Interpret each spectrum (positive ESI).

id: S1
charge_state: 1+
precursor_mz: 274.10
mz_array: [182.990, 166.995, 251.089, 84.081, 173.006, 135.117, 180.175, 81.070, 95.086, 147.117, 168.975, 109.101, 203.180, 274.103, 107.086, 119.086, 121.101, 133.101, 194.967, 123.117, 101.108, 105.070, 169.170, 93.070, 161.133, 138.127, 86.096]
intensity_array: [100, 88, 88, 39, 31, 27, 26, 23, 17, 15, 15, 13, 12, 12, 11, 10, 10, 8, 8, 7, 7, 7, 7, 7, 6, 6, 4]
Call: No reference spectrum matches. No confident formula. Small ions: 135.117 C10H15+, 84.081 C5H10N+, 81.070 C6H9+. Observed at 434 s.

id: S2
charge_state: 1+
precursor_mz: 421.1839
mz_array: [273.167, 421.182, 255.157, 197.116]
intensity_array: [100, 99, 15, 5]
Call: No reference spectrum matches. No confident formula. Observed at 436 s.

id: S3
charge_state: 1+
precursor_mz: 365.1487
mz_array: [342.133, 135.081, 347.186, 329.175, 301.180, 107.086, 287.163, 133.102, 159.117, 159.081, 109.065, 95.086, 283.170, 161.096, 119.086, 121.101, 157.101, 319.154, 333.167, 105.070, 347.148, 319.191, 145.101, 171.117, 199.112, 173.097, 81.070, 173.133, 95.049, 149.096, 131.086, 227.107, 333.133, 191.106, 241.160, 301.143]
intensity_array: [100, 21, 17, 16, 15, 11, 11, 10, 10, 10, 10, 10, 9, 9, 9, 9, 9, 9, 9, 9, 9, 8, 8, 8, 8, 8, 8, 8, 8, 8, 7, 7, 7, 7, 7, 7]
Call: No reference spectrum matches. No confident formula. Small ions: 135.081 C9H11O+, 133.102 C10H13+, 107.086 C8H11+. Observed at 437 s.

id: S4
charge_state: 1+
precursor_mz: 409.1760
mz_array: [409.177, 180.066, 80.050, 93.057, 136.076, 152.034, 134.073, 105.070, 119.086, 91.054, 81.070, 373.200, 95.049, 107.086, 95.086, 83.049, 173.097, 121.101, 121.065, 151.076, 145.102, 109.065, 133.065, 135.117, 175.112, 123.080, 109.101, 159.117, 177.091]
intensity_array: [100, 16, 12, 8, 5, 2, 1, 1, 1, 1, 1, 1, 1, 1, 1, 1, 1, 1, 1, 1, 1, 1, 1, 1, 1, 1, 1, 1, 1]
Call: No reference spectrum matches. No confident formula. Small ions: 136.076 C8H10NO+, 105.070 C8H9+, 80.050 C5H6N+. Observed at 454 s.

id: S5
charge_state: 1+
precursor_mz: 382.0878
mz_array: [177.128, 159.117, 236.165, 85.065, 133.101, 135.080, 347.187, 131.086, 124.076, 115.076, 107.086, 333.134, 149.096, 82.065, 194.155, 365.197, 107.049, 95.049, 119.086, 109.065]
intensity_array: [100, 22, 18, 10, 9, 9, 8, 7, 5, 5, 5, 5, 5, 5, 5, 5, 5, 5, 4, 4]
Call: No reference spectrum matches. No confident formula. Small ions: 159.117 C12H15+, 133.101 C10H13+, 85.065 C5H9O+. Observed at 461 s.

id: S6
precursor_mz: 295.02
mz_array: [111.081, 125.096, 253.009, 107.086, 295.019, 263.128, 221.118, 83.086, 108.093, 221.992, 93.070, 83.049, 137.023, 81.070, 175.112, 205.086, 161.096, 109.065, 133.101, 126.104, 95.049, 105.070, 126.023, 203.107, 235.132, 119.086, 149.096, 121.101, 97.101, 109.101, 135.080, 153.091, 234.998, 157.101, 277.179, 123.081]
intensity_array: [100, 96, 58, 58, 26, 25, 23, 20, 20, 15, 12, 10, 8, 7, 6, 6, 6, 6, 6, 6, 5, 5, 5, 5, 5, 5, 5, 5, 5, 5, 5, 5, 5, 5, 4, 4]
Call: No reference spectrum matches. No confident formula. Small ions: 111.081 C7H11O+, 93.070 C7H9+, 83.086 C6H11+. Observed at 474 s.

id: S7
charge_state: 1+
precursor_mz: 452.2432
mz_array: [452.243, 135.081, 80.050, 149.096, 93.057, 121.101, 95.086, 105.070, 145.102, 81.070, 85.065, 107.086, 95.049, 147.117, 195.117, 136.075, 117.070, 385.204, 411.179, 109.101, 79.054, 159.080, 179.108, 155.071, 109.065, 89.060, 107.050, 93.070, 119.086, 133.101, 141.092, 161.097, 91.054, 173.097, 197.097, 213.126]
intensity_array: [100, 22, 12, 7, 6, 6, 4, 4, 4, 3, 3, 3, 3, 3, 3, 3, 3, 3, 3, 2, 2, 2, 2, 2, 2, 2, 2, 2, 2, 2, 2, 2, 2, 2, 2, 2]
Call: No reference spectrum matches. No confident formula. Small ions: 149.096 C10H13O+, 135.081 C9H11O+, 80.050 C5H6N+. Observed at 480 s.

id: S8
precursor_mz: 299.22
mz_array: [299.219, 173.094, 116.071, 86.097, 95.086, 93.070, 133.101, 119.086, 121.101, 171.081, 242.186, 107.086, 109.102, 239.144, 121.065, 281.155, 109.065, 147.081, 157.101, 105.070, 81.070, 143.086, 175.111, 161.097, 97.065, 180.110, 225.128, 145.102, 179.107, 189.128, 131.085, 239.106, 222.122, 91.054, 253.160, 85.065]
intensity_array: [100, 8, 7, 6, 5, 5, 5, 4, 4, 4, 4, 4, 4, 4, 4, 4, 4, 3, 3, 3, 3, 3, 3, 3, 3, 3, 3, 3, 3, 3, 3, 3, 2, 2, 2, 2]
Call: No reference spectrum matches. No confident formula. Small ions: 95.086 C7H11+, 93.070 C7H9+, 86.097 C5H12N+. Observed at 481 s.

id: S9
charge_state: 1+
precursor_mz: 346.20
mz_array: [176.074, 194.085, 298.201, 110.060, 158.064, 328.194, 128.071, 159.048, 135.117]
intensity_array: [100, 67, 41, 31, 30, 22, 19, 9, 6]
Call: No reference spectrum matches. No confident formula. Small ions: 135.117 C10H15+, 128.071 C6H10NO2+, 110.060 C6H8NO+. Observed at 486 s.

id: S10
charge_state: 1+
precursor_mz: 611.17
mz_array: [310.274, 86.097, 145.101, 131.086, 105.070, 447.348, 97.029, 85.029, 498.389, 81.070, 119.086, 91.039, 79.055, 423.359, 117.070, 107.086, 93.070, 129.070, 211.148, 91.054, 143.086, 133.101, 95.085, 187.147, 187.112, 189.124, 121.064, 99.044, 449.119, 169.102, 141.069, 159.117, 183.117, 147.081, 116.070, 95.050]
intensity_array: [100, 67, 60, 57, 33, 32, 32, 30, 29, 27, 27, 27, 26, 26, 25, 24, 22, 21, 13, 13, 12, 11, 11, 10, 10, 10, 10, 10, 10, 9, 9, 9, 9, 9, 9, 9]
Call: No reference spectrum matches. No confident formula. Small ions: 145.101 C11H13+, 131.086 C10H11+, 86.097 C5H12N+. Observed at 499 s.

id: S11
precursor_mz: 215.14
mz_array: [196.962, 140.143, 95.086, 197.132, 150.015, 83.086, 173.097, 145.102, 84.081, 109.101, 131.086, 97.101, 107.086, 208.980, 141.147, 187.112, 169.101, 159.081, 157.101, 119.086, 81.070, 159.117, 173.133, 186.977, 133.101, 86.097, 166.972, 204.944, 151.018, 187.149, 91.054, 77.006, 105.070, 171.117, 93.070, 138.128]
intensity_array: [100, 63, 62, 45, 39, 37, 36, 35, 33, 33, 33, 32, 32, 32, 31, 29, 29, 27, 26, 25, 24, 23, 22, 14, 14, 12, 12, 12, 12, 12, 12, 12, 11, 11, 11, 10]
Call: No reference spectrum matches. No confident formula. Small ions: 140.143 C9H18N+, 95.086 C7H11+, 83.086 C6H11+. Observed at 500 s.

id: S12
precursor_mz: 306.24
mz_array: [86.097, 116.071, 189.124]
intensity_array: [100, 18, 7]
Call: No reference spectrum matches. No confident formula. Small ions: 116.071 C5H10NO2+, 86.097 C5H12N+. Observed at 501 s.

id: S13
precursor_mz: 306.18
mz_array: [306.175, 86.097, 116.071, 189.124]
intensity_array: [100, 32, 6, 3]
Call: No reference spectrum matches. No confident formula. Small ions: 116.071 C5H10NO2+, 86.097 C5H12N+. Observed at 503 s.

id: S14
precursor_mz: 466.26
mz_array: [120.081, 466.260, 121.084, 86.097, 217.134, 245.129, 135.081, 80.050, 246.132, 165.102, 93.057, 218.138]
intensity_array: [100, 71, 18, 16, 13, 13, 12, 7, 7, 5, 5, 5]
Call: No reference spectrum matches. No confident formula. Small ions: 135.081 C9H11O+, 120.081 C8H10N+, 86.097 C5H12N+. Observed at 510 s.

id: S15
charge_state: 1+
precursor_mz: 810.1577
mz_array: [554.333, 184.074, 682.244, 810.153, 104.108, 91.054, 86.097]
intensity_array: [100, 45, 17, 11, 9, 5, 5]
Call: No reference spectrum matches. No confident formula. Small ions: 104.108 C5H14NO+, 91.054 C7H7+. Observed at 519 s.

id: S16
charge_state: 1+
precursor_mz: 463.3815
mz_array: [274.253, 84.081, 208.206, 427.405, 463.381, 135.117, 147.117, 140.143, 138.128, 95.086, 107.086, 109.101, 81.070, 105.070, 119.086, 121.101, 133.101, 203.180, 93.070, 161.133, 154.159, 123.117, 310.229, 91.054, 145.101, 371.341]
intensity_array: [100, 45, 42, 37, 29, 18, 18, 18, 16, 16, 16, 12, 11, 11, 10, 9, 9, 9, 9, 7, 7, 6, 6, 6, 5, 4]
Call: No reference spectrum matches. No confident formula. Small ions: 147.117 C11H15+, 135.117 C10H15+, 84.081 C5H10N+. Observed at 520 s.

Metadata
Source given for the study: Pseudonitzschia
Acquired on: Q-Exactive
Sample: material: coastal seawater dissolved organic matter; setting: coastal seawater site; extract: unfiltered
Title: Pseudonitzschia Metabolomes
